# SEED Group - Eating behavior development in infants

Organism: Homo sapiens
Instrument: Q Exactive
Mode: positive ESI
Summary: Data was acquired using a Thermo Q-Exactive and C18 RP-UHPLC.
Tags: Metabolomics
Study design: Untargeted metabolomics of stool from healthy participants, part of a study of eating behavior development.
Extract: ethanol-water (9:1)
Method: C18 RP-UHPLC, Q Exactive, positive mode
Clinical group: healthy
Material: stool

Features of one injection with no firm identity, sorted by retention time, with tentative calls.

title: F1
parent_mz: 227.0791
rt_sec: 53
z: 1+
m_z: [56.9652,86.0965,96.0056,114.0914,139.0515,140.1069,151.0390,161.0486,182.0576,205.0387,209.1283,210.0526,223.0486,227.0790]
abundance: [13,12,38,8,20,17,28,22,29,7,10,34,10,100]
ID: [M+Na]+ of C11H12N2O2; best candidate, uncertain: Tryptophan, NC(Cc1c[nH]c2ccccc12)C(=O)O.
Possible structures for C11H12N2O2 [M+Na]+ (probability): 0.58 Tryptophan, NC(Cc1c[nH]c2ccccc12)C(=O)O | 0.04 Isotryptophan, NC(Cc1cc2ccccc2[nH]1)C(=O)O | 0.38 not listed
Annotated peaks: m/z 227.0790 C11H12N2NaO2+ precursor | m/z 210.0526 C11H9NNaO2+ loss of NH3 | m/z 182.0576 C10H9NNaO+ loss of CH3NO | m/z 151.0390 C9H6NNa+• | m/z 96.0056 C2H3NNaO2+ loss of C9H9N

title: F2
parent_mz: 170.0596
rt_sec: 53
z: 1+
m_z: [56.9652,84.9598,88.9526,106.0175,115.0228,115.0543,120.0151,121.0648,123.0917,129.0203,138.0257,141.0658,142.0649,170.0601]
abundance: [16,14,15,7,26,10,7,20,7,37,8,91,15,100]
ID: Best ion formula, uncertain: C11H8NO+. This scan alone may not settle the call. Much of the strong signal is not assigned to this ion.

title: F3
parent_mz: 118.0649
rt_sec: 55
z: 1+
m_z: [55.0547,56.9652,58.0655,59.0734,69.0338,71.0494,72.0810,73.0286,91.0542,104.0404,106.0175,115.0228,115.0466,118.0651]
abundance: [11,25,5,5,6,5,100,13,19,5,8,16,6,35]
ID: Composition C8H8N+; not identified further. Possibly formed in the source. Much of the strong signal is not assigned to this ion.

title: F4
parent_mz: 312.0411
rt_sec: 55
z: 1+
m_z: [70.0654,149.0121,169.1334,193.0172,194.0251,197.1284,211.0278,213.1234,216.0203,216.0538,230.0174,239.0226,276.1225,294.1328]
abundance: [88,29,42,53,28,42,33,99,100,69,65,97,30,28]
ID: Low-mass fragments fit 70.0654 C4H8N+. Commonly read as 70.0654 (proline immonium), though other structures fit.

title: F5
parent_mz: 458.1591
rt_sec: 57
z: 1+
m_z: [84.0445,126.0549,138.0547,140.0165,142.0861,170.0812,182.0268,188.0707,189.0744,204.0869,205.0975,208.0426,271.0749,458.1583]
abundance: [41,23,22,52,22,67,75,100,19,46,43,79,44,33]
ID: Low-mass fragments fit 170.0812 C8H12NO3+, 126.0549 C6H8NO2+, 84.0445 C4H6NO+. Commonly read as 84.0445 (glutamate or glutamine fragment), though other structures fit. Ranked ion formulas (unconfirmed): C19H28N3O8S+ (100% of fragment height).

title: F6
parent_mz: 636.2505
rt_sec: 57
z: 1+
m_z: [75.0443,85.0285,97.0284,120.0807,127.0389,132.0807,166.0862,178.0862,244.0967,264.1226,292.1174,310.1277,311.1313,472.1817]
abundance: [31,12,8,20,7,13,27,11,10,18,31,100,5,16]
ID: Ion C27H42NO16+, likely [M+H]+ of C27H41NO16; structure open. Class: Organooxygen compounds.
Annotated peaks: m/z 472.1817 C21H30NO11+ loss of C6H12O5 | m/z 310.1277 C15H20NO6+ | m/z 292.1174 C15H18NO5+ | m/z 264.1226 C14H18NO4+ | m/z 244.0967 C14H14NO3+ | m/z 178.0862 C10H12NO2+ | m/z 166.0862 C9H12NO2+ | m/z 132.0807 C9H10N+ | m/z 127.0389 C6H7O3+ | m/z 120.0807 C8H10N+ | m/z 97.0284 C5H5O2+ | m/z 85.0285 C4H5O2+ | m/z 75.0443 C3H7O2+

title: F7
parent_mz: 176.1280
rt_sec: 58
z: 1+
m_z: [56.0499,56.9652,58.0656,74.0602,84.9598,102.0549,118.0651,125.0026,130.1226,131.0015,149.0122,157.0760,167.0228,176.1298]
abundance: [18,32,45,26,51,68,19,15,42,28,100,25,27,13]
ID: Ion C8H18NO3+, likely [M+H]+ of C8H17NO3; structure open. Much of the strong signal is not assigned to this ion.

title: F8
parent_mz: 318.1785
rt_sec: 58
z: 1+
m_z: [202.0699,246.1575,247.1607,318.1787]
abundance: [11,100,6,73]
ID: Best ion formula, uncertain: C15H25N3NaO3+.
Annotated peaks: m/z 318.1787 C15H25N3NaO3+ precursor | m/z 246.1575 C12H21N3NaO+ loss of C3H4O2

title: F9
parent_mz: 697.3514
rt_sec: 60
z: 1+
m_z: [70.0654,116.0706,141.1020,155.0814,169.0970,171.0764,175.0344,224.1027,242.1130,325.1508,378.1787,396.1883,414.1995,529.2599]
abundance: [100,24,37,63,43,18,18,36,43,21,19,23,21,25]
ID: Low-mass fragments fit 171.0764 C7H11N2O3+, 155.0814 C7H11N2O2+, 116.0706 C5H10NO2+, 70.0654 C4H8N+. Commonly read as 70.0654 (proline immonium), though other structures fit.

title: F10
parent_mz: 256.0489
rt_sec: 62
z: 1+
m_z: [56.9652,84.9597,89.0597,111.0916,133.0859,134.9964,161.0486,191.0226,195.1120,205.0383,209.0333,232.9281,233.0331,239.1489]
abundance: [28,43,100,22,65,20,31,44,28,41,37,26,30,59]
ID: Low-mass fragments fit 89.0597 C4H9O2+. Commonly read as 89.0597 (polyethylene glycol unit), though other structures fit.

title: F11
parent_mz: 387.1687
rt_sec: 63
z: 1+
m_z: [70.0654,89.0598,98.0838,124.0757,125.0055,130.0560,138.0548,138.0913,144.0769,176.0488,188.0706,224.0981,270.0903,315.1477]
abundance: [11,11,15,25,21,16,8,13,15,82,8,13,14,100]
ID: Low-mass fragments fit 138.0913 C8H12NO+, 124.0757 C7H10NO+, 89.0598 C4H9O2+, 70.0654 C4H8N+. Ranked ion formulas (unconfirmed): C16H27N4O5S+ (94% of fragment height).

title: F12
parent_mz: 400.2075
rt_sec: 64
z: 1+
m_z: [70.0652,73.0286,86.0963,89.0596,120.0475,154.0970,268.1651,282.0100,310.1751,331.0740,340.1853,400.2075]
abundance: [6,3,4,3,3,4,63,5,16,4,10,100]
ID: [M+H]+ of C18H29N3O7, probably CCCCCCCCC(=O)ONc1ccn(C2OC(CO)C(O)C2O)c(=O)n1.
Possible structures for C18H29N3O7 [M+H]+ (probability): 0.71 CCCCCCCCC(=O)ONc1ccn(C2OC(CO)C(O)C2O)c(=O)n1 | 0.29 not listed
Annotated peaks: m/z 400.2075 C18H30N3O7+ precursor | m/z 340.1853 C16H26N3O5+ loss of C2H4O2 | m/z 310.1751 C15H24N3O4+ loss of C3H6O3 | m/z 268.1651 C13H22N3O3+ from *n1ccc(NOC(=O)CCCCCCCC)nc1=O | m/z 154.0970 C7H12N3O+ | m/z 89.0596 C4H9O2+ | m/z 86.0963 C5H12N+ | m/z 73.0286 C3H5O2+ | m/z 70.0652 C4H8N+

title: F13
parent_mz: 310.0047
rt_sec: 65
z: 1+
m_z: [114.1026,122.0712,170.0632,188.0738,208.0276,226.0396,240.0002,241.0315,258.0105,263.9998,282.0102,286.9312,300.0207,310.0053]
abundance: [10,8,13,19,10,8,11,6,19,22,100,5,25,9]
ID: Neutral losses: CO to 282.0102, CH2O2 to 263.9998. Ranked ion formulas (unconfirmed): C9H12NO7S2+ (57% of fragment height).

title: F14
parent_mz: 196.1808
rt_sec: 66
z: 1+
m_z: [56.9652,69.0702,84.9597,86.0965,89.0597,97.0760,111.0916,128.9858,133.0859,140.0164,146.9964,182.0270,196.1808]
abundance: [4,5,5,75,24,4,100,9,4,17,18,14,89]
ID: Best ion formula, uncertain: C11H22N3+.
Possible structures for C11H21N3 [M+H]+ (probability): 0.23 di(piperidin-1-yl)methanimine, N=C(N1CCCCC1)N1CCCCC1 | 0.77 not listed
Annotated peaks: m/z 196.1808 C11H22N3+ precursor | m/z 111.0916 C6H11N2+ loss of C5H11N | m/z 97.0760 C5H9N2+ loss of C6H13N | m/z 86.0965 C5H12N+ loss of C6H10N2 | m/z 69.0702 C5H9+ loss of C6H13N3

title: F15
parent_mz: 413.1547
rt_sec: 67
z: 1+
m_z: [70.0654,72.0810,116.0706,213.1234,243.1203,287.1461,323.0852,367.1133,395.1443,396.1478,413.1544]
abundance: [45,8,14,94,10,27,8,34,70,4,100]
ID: Neutral losses: H2O to 395.1443, C2H6O to 367.1133. Low-mass fragments fit 116.0706 C5H10NO2+, 72.0810 C4H10N+, 70.0654 C4H8N+. Commonly read as 70.0654 (proline immonium), though other structures fit.

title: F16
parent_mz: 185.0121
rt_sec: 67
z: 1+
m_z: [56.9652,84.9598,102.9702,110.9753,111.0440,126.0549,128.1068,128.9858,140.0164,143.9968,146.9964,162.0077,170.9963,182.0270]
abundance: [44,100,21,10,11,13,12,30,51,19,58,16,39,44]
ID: Unknown.

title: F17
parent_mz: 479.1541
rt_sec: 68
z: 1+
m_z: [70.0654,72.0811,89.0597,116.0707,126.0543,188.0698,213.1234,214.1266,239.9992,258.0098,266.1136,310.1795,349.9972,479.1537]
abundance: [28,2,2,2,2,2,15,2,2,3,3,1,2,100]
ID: Low-mass fragments fit 116.0707 C5H10NO2+, 89.0597 C4H9O2+, 72.0811 C4H10N+, 70.0654 C4H8N+. Commonly read as 70.0654 (proline immonium), though other structures fit.

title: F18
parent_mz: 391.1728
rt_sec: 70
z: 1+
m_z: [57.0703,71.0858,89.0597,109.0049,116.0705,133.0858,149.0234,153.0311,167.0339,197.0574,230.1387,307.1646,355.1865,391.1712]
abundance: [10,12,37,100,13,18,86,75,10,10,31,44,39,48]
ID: Low-mass fragments fit 116.0705 C5H10NO2+, 89.0597 C4H9O2+, 71.0858 C5H11+, 57.0703 C4H9+. Commonly read as 89.0597 (polyethylene glycol unit), though other structures fit.

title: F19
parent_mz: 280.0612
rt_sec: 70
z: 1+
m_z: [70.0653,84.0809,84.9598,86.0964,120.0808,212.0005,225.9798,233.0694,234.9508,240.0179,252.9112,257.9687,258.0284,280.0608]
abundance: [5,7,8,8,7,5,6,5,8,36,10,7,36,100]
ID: Low-mass fragments fit 86.0964 C5H12N+, 84.0809 C5H10N+, 70.0653 C4H8N+. Commonly read as 86.0964 (leucine or isoleucine immonium), 84.0809 (lysine or pipecolate immonium), though other structures fit.

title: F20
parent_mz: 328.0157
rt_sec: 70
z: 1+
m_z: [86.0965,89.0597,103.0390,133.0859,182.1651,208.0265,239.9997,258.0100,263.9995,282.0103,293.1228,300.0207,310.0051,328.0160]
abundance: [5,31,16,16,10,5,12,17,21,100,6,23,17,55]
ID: Neutral losses: H2O to 310.0051, CO to 300.0207, CH2O2 to 282.0103, CH2O2 + H2O to 263.9995. Low-mass fragments fit 103.0390 C4H7O3+, 89.0597 C4H9O2+, 86.0965 C5H12N+. Commonly read as 89.0597 (polyethylene glycol unit), though other structures fit.

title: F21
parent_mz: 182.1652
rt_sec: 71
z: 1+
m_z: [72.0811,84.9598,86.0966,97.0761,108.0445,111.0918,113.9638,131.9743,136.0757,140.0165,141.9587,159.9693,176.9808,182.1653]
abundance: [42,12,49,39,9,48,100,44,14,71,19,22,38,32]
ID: Best ion formula, uncertain: C10H20N3+. This spectrum alone may not be enough to confirm it. Much of the strong signal is not assigned to this ion.

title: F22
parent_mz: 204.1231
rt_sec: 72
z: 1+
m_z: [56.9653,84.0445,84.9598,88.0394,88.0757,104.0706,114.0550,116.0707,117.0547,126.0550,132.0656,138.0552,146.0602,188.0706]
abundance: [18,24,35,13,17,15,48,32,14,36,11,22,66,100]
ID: Best ion formula, uncertain: C9H18NO4+.
Annotated peaks: m/z 138.0552 C7H8NO2+ loss of C2H10O2 | m/z 132.0656 C5H10NO3+ loss of C4H8O | m/z 126.0550 C6H8NO2+ loss of C3H10O2 | m/z 117.0547 C5H9O3+ loss of C4H9NO | m/z 116.0707 C5H10NO2+ loss of C4H8O2 | m/z 114.0550 C5H8NO2+ loss of C4H10O2 | m/z 104.0706 C4H10NO2+ loss of C5H8O2 | m/z 88.0757 C4H10NO+ loss of C5H8O3 | m/z 88.0394 C3H6NO2+ loss of C6H12O2 | m/z 84.0445 C4H6NO+ loss of C5H12O3

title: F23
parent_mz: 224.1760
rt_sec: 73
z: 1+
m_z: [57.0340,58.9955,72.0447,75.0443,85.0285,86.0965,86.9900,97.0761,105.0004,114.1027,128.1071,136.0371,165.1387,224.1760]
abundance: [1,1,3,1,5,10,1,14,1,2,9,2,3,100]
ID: Best ion formula, uncertain: C12H22N3O+. This scan alone may not settle the call.
Annotated peaks: m/z 224.1760 C12H22N3O+ precursor | m/z 165.1387 C10H17N2+ loss of C2H5NO | m/z 128.1071 C7H14NO+ loss of C5H8N2 | m/z 114.1027 C5H12N3+ loss of C7H10O | m/z 97.0761 C5H9N2+ loss of C7H13NO | m/z 86.0965 C5H12N+ loss of C7H10N2O | m/z 72.0447 C3H6NO+ loss of C9H16N2 | m/z 57.0340 C3H5O+ loss of C9H17N3

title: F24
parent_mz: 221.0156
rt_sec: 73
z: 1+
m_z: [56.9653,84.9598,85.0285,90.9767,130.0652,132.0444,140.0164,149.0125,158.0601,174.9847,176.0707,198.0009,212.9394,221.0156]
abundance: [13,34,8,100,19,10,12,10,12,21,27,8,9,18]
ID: Reads as calcium adduct ion (CaC6H13O4S+).

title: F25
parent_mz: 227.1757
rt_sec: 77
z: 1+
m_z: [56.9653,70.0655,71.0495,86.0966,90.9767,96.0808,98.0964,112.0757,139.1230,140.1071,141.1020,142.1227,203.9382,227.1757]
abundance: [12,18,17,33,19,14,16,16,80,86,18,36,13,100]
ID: Ion C12H23N2O2+, likely [M+H]+ of C12H22N2O2; structure open. This scan alone may not settle the call.
Annotated peaks: m/z 227.1757 C12H23N2O2+ precursor | m/z 142.1227 C8H16NO+ loss of C4H7NO | m/z 141.1020 C7H13N2O+ loss of C5H10O | m/z 140.1071 C8H14NO+ loss of C4H9NO | m/z 139.1230 C8H15N2+ loss of C4H8O2 | m/z 112.0757 C6H10NO+ loss of C6H13NO | m/z 98.0964 C6H12N+ loss of C6H11NO2 | m/z 96.0808 C6H10N+ loss of C6H13NO2 | m/z 86.0966 C5H12N+ loss of C7H11NO2 | m/z 71.0495 C4H7O+ loss of C8H16N2O | m/z 70.0655 C4H8N+ loss of C8H15NO2

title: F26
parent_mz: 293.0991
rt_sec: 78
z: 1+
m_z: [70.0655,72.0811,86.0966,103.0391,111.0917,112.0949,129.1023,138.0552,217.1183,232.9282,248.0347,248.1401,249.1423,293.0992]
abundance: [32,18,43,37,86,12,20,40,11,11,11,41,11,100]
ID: Low-mass fragments fit 129.1023 C6H13N2O+, 111.0917 C6H11N2+, 103.0391 C4H7O3+, 86.0966 C5H12N+, 72.0811 C4H10N+, 70.0655 C4H8N+. Commonly read as 86.0966 (leucine or isoleucine immonium), 70.0655 (proline immonium), though other structures fit.

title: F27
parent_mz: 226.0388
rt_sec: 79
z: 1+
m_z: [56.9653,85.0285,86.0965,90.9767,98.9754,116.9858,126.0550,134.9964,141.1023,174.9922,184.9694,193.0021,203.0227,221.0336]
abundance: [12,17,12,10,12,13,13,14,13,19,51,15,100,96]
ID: Low-mass fragments fit 86.0965 C5H12N+, 85.0285 C4H5O2+.

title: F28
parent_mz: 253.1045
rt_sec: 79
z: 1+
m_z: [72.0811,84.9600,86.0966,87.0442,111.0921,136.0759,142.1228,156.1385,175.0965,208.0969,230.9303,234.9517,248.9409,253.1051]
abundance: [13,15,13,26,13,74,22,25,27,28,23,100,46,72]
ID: Low-mass fragments fit 136.0759 C8H10NO+, 111.0921 C6H11N2+, 87.0442 C4H7O2+, 86.0966 C5H12N+, 72.0811 C4H10N+. Commonly read as 136.0759 (tyrosine immonium), though other structures fit.

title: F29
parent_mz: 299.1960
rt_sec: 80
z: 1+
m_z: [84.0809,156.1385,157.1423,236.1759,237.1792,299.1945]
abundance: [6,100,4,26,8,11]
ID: Best ion formula, uncertain: C15H27N2O4+.
Annotated peaks: m/z 299.1945 C15H27N2O4+ precursor | m/z 156.1385 C9H18NO+ loss of C6H9NO3 | m/z 84.0809 C5H10N+
